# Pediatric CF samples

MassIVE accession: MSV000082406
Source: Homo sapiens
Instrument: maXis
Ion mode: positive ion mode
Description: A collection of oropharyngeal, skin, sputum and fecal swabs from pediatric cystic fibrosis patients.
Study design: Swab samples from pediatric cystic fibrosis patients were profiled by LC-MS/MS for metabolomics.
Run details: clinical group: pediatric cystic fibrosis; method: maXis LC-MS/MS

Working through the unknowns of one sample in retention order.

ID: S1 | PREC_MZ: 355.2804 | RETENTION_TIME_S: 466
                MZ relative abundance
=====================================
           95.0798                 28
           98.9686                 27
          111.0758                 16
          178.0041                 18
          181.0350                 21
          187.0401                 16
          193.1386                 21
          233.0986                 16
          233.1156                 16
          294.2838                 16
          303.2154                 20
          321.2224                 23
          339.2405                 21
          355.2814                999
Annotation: Best ion formula, uncertain: C19H40NaO4+. Another ion of the same compound would help confirm this.

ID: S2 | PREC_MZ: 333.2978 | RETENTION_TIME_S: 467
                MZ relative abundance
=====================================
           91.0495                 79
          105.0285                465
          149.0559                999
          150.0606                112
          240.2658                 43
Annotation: Best ion formula, uncertain: C19H41O4+. A better scan would help confirm this. Some main peaks are unassigned, so the spectrum may be mixed.

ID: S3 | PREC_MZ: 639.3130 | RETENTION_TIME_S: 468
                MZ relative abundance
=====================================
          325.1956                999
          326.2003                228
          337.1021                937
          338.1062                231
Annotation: Ranked ion formulas (unconfirmed): C34H48NaO10+ 0.15.

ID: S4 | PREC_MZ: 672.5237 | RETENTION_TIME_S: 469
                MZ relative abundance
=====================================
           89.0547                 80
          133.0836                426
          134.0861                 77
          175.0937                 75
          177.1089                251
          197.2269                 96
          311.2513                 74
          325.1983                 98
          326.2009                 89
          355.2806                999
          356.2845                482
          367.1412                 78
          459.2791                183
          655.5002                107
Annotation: Best ion formula, uncertain: C34H74NO11+. A better scan would help confirm this. Some main peaks are unassigned, so the spectrum may be mixed.

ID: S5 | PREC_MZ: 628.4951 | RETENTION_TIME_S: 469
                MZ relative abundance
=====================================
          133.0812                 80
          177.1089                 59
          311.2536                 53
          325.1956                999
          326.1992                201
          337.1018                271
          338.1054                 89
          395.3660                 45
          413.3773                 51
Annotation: Best ion formula, uncertain: C32H70NO10+.

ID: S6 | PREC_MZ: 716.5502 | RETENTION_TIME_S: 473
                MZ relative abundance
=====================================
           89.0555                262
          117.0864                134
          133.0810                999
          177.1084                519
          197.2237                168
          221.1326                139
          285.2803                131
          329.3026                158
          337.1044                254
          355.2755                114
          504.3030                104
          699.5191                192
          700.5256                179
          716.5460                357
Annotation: Best ion formula, uncertain: C36H78NO12+. Some main peaks are unassigned, so the spectrum may be mixed.

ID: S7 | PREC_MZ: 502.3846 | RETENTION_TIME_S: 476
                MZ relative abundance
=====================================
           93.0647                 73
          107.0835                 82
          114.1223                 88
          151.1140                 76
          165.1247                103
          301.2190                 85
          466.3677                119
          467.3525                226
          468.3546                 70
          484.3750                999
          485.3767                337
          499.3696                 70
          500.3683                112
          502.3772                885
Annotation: Best ion formula, uncertain: C29H53NNaO4+.
Fragment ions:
- 165.1247 C9H18NaO+
- 484.3750 C29H51NNaO3+

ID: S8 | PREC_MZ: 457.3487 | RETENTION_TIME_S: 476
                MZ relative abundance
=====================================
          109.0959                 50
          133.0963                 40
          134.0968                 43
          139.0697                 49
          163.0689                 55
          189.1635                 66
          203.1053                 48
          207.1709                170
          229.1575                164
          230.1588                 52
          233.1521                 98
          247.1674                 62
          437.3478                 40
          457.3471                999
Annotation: Fragments with one fitting formula: 134.0968 C9H12N+, 133.0963 C5H13N2O2+.

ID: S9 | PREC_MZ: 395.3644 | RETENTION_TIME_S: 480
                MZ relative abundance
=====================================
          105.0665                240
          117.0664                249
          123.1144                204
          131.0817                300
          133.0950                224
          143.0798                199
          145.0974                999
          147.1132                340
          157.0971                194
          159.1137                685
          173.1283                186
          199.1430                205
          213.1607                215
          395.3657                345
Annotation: Best ion formula, uncertain: C29H47+. A better scan would help confirm this. Some main peaks are unassigned, so the spectrum may be mixed.

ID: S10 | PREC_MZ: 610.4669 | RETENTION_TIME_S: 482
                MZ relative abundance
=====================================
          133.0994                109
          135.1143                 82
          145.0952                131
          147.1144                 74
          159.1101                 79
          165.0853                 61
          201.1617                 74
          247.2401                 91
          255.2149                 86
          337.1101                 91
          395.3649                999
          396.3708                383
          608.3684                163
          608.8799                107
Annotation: Best ion formula, uncertain: C35H64NO7+. A better scan would help confirm this. Some main peaks are unassigned, so the spectrum may be mixed.

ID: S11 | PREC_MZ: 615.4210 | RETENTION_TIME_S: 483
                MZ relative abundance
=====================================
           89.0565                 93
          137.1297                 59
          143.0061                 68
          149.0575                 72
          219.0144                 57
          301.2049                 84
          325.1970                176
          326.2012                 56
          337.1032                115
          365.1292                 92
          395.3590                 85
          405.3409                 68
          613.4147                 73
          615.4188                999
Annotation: Best ion formula, uncertain: C35H60NaO7+. A better scan would help confirm this.

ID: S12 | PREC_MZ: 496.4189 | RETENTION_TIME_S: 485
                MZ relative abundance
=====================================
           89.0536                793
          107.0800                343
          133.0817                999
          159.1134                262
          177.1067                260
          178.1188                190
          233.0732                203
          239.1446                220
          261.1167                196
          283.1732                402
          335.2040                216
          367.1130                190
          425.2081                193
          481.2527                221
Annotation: Likely formula C26H54O7 ([M+NH4]+, ion C26H58NO7+). Some main peaks are unassigned, so the spectrum may be mixed.

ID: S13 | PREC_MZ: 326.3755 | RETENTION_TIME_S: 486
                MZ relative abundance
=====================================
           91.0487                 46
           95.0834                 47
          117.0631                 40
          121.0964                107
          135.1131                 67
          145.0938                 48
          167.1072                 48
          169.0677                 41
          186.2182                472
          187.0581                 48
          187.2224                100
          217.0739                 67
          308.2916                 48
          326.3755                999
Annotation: Ion formula C22H48N+; adduct and structure open. A better scan would help confirm this.

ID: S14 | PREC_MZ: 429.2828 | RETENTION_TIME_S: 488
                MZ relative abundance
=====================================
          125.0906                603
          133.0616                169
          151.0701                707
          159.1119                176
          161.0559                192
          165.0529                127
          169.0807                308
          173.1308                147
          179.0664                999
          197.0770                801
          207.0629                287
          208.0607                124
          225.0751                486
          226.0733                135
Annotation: Best ion formula, uncertain: C23H41O7+. A better scan would help confirm this. Some main peaks are unassigned, so the spectrum may be mixed.

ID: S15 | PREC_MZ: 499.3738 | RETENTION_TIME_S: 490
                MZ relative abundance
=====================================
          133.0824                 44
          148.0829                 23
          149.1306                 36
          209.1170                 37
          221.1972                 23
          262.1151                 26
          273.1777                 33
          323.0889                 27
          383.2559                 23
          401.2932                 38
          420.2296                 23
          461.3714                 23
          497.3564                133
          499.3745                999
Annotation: Best ion formula, uncertain: C30H52NaO4+.
